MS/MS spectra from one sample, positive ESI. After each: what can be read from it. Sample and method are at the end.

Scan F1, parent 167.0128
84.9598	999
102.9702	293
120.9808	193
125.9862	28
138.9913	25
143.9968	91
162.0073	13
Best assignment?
Reads as inorganic or metal-containing ion. Estimated probability 0.80. RT = 3.6 min

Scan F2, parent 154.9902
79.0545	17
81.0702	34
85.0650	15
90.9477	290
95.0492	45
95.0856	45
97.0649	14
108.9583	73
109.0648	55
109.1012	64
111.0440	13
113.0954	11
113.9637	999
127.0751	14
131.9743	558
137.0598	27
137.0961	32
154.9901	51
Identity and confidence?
Reads as iron adduct ion (FeC4H7N2O+). Estimated probability 0.92. RT = 3.6 min

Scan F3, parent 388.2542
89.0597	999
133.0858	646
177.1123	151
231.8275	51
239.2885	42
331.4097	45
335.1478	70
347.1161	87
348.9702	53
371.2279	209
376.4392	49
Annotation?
[M+NH4]+ of C16H34O9, probably Octaethylene glycol, OCCOCCOCCOCCOCCOCCOCCOCCO. Likely class: Organooxygen compounds. Estimated probability 0.88. RT = 3.6 min.
Structure candidates for C16H34O9 [M+NH4]+, most likely first: Octaethylene glycol, OCCOCCOCCOCCOCCOCCOCCOCCO, p=0.88; other, p=0.12
Peak assignments: 371.2279 C16H35O9+ (loss of NH3); 177.1123 C8H17O4+; 133.0858 C6H13O3+; 89.0597 C4H9O2+

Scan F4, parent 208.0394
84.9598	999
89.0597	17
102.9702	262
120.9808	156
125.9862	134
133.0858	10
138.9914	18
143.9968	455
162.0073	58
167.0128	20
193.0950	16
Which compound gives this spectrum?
Reads as calcium adduct ion (CaC7H10N3O2+). Estimated probability 0.80. RT = 3.7 min

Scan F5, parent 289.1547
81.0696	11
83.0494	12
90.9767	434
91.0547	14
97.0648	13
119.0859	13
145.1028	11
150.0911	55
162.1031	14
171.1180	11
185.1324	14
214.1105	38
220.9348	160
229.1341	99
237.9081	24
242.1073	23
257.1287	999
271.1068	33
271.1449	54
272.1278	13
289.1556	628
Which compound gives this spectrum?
[M+H]+ of C16H20N2O3; best candidate, uncertain: COC(=O)c1ccc(C)cc1C1=NC(C)(C(C)C)C(=O)N1. This scan alone may not settle the call. Estimated probability 0.58. RT = 3.7 min.
Structure candidates for C16H20N2O3 [M+H]+, most likely first: COC(=O)c1ccc(C)cc1C1=NC(C)(C(C)C)C(=O)N1, p=0.58; Imazamethabenz methyl (meta), COC(=O)c1cc(C)ccc1C1=NC(C)(C(C)C)C(=O)N1, p=0.15; Rollipyrrole, C=CC1=C(C)C(=O)NC1(C=C1NC(=O)C(CC)=C1C)OC, p=0.05; CCC1=C(C)C(=O)NC1=Cc1[nH]c(C)c(C(=O)OC)c1C, p=0.04; other, p=0.18
Peak assignments: 289.1556 C16H21N2O3+ precursor; 271.1449 C16H19N2O2+ (loss of H2O); 257.1287 C15H17N2O2+ (loss of CH4O); 229.1341 C14H17N2O+ (loss of C2H4O2); 150.0911 C9H12NO+ (loss of C7H9NO2)

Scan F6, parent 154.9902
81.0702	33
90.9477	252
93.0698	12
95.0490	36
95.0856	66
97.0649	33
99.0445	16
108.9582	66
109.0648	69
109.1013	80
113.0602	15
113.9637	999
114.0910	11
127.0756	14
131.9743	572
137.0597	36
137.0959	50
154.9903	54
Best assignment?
Reads as iron adduct ion (FeC4H7N2O+). Estimated probability 0.92. RT = 3.8 min

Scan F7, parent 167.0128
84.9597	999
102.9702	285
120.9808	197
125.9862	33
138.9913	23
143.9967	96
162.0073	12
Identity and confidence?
Reads as inorganic or metal-containing ion. Estimated probability 0.80. RT = 3.8 min

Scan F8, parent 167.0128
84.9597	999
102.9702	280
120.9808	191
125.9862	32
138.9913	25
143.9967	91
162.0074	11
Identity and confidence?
Reads as inorganic or metal-containing ion. Estimated probability 0.80. RT = 3.9 min

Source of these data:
Source given for the study: environmental samples
Mass spectrometer: Q Exactive
Run details: material: dissolved organic matter from seawater (PPL extract); extract: solid phase extraction (PPL), methanol; setting: oxycline; method: C18 reverse phase, Q Exactive, positive ESI
Project: Lab ETNP 2017 and 2018
Accession: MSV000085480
